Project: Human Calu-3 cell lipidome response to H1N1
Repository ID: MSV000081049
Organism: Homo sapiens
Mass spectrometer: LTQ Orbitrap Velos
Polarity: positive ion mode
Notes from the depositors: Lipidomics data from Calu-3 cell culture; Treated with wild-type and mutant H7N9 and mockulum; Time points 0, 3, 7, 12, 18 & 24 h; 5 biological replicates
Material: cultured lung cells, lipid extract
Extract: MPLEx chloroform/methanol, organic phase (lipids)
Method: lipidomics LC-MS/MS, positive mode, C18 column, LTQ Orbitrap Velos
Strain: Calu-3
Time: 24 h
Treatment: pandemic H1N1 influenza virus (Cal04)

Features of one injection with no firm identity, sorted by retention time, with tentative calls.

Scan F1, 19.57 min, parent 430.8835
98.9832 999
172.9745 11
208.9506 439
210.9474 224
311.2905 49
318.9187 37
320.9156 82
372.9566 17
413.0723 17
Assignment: Likely inorganic or metal-containing ion. Confidence 0.80.

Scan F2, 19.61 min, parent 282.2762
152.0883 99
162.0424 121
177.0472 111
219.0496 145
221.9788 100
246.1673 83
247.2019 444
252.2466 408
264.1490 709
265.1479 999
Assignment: Composition C18H36NO+; not identified further. This scan alone may not settle the call. Some main peaks are unassigned, so the spectrum may be mixed.

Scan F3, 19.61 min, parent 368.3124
95.0846 32
106.0851 999 C4H12NO2+
109.0999 22
123.1152 12
166.0754 12
197.0571 67
198.0604 70
307.2596 133 C20H35O2+ loss of C2H7NO
350.3008 56 C22H40NO2+ loss of H2O
368.3116 252 C22H42NO3+ precursor
Assignment: Tentatively the lipid FA 18:2 amide of diethanolamine (C22H41NO3, [M+H]+). Confidence 0.55.

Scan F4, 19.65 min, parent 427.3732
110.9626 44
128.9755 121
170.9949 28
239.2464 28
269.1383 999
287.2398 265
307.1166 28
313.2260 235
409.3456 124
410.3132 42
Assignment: Composition C26H51O4+; not identified further. This scan alone may not settle the call. Some main peaks are unassigned, so the spectrum may be mixed.

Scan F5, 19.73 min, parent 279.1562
95.0847 188 C7H11+
109.1000 175 C8H13+
121.0998 134 C9H13+
123.1154 202 C9H15+
135.1148 148 C10H15+
137.1305 128 C10H17+
149.0217 999 C8H5O3+
149.1305 137 C11H17+
243.2074 128
261.2177 294
Assignment: Likely formula C16H22O4 ([M+H]+, ion C16H23O4+). Confidence 0.83.
Ranked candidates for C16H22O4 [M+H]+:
Dibutyl phthalate, CCCCOC(=O)c1ccccc1C(=O)OCCCC (0.07)
Diisobutyl phthalate, CC(C)COC(=O)c1ccccc1C(=O)OCC(C)C (0.03)
not listed (0.90)

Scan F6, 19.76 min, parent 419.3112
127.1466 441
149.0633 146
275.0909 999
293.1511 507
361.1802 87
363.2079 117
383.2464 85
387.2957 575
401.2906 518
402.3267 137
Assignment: Ion formula probably C26H43O4+. This scan alone may not settle the call. Some main peaks are unassigned, so the spectrum may be mixed.

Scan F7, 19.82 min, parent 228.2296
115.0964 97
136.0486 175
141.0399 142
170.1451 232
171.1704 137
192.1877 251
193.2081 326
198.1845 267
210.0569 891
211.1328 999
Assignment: No confident match or formula.

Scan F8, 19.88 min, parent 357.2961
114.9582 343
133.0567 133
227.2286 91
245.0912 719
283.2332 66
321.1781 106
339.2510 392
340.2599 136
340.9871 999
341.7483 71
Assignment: Ion formula probably C21H41O4+. This scan alone may not settle the call. Some main peaks are unassigned, so the spectrum may be mixed.

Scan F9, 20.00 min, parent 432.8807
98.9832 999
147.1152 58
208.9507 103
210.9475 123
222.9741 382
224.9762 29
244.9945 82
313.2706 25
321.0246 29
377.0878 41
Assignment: Likely inorganic or metal-containing ion. Confidence 0.80.

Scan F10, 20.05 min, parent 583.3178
95.0844 115 C7H11+
97.1009 47 C7H13+
98.9832 153 H4O4P+
155.0086 999 C3H8O5P+
246.1891 45
267.2662 46 C18H35O+
273.1762 110
341.3015 627 C21H41O3+
460.5328 44
498.2494 84
Assignment: Likely the lipid LPI 18:0 (C27H53O12P, [M+H-H2O]+). Confidence 0.84.

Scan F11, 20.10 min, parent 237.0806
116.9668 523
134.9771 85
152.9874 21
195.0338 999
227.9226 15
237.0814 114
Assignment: Reads as calcium adduct ion (CaC8H21O3S+). Confidence 0.93.

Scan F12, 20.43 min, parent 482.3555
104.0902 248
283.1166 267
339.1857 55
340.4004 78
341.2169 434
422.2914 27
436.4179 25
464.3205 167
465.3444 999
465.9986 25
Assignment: Composition C24H53NO6P+; not identified further. This scan alone may not settle the call. Some main peaks are unassigned, so the spectrum may be mixed.

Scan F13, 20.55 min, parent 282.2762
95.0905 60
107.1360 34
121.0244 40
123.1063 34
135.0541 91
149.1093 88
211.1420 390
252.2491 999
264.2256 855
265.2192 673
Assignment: Composition C18H36NO+; not identified further. This scan alone may not settle the call. Some main peaks are unassigned, so the spectrum may be mixed.

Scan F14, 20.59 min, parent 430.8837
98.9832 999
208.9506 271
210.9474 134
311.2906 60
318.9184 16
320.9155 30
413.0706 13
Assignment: Likely inorganic or metal-containing ion. Confidence 0.80.

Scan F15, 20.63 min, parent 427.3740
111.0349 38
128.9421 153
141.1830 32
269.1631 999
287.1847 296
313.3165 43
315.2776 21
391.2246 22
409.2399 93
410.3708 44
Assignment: Composition C26H51O4+; not identified further. This scan alone may not settle the call. Some main peaks are unassigned, so the spectrum may be mixed.

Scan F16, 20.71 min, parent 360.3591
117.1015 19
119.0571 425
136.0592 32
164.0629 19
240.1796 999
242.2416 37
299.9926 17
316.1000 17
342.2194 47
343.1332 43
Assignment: Composition C25H46N+; not identified further. This scan alone may not settle the call. Some main peaks are unassigned, so the spectrum may be mixed.

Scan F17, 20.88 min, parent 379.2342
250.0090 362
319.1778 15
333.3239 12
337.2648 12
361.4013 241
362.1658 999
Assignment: Composition C24H31N2O2+; not identified further. This scan alone may not settle the call. Some main peaks are unassigned, so the spectrum may be mixed.

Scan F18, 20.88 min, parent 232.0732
105.0324 138 C7H5O+
174.1257 7
177.0677 22 C14H9+ loss of C2HNO
203.0705 16
204.0783 233 C15H10N+ loss of CO
205.0732 7
222.0886 7
232.0729 999 C16H10NO+ precursor
Assignment: [M+H-H2O]+ of C16H11NO2; a weak lead is 2-Cyano-3,3-diphenylacrylic acid, N#CC(C(=O)O)=C(c1ccccc1)c1ccccc1 or something close to it. Confidence 0.62.
Ranked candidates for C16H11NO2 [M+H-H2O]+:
2-Cyano-3,3-diphenylacrylic acid, N#CC(C(=O)O)=C(c1ccccc1)c1ccccc1 (0.40)
not listed (0.60)

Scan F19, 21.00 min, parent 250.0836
105.0324 175 C7H5O+
147.0424 14
157.0265 26
182.0943 18
204.0783 205 C15H10N+ loss of CH2O2
206.0938 15
223.9745 17
232.0728 999 C16H10NO+ loss of H2O
241.9845 55
250.0851 78 C16H12NO2+ precursor
Assignment: Tentatively 2-Cyano-3,3-diphenylacrylic acid, N#CC(C(=O)O)=C(c1ccccc1)c1ccccc1 (C16H11NO2, [M+H]+). Confidence 0.68.
Ranked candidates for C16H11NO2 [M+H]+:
2-Cyano-3,3-diphenylacrylic acid, N#CC(C(=O)O)=C(c1ccccc1)c1ccccc1 (0.68)
not listed (0.32)

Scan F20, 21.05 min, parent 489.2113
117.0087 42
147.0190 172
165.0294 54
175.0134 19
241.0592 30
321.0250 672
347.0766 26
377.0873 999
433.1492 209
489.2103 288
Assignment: Mass differences fit C4H8 to 433.1492. Tentative formulas, best first: C23H39O7P2+ (score 0.18, explains 100%).

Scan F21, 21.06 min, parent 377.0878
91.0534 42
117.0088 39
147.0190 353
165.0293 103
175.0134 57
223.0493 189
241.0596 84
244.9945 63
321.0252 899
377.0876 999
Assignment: Likely metal adduct ion. Confidence 0.66.

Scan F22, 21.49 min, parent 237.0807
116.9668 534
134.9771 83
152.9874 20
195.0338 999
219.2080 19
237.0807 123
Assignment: Reads as calcium adduct ion (CaC8H21O3S+). Confidence 0.93.

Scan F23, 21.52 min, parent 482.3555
104.1060 999 C5H14NO+
124.9986 36
181.0239 11
184.0713 178 C5H15NO4P+
240.0967 13
482.3545 418 C24H53NO6P+ precursor
Assignment: Likely the lipid LPC O-16:0 (C24H52NO6P, [M+H]+). Confidence 0.84.

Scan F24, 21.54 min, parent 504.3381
104.1060 382 C5H14NO+
445.2638 999 C21H43NaO6P+ loss of C3H9N
504.3364 325 C24H52NNaO6P+ precursor
Assignment: Likely formula C24H52NO6P ([M+Na]+, ion C24H52NNaO6P+). Confidence 0.99.

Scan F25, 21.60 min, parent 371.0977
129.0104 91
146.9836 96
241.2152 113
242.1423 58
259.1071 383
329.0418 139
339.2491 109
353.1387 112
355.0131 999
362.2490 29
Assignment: Likely siloxane background ion. This scan alone may not settle the call. Confidence 0.93.

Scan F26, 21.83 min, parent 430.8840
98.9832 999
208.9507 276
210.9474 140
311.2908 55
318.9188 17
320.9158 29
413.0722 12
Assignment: Likely inorganic or metal-containing ion. Confidence 0.80.

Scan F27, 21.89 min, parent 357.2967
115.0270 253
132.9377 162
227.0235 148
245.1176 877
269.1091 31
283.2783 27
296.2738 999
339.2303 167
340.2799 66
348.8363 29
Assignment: Composition C21H41O4+; not identified further. This scan alone may not settle the call. Some main peaks are unassigned, so the spectrum may be mixed.

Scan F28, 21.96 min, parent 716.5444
97.1002 46 C7H13+
111.1156 47 C8H15+
117.0898 123 C6H13O2+
131.0688 40 C6H11O3+
133.0844 999 C6H13O3+
177.1100 259 C8H17O4+
184.0711 117 C9H12O4+•
191.1412 28
221.1352 26
285.2749 25
Assignment: [M+NH4]+ of C36H74O12; a weak lead is CCCCCCCCCCCCCCOCCOCCOCCOCCOCCOCCOCCOCCOCCOCCOCCO or something close to it. Confidence 0.52.
Ranked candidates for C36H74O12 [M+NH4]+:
CCCCCCCCCCCCCCOCCOCCOCCOCCOCCOCCOCCOCCOCCOCCOCCO (0.52)
not listed (0.48)

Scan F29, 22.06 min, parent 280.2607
95.0846 132 C7H11+
109.1001 148 C8H13+
123.1156 103 C9H15+
128.1056 91 C7H14NO+
135.1154 85 C10H15+
149.1308 86 C11H17+
165.1619 83 C12H21+
245.2236 558 C18H29+ loss of H2O + NH3
263.2339 799 C18H31O+ loss of NH3
280.2604 999 C18H34NO+ precursor
Assignment: Likely the lipid FA 18:2 amide (C18H33NO, [M+H]+). Confidence 0.74.

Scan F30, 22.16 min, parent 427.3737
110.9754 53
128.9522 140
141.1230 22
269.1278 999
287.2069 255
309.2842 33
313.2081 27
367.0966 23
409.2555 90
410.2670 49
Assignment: Composition C26H51O4+; not identified further. This scan alone may not settle the call. Some main peaks are unassigned, so the spectrum may be mixed.
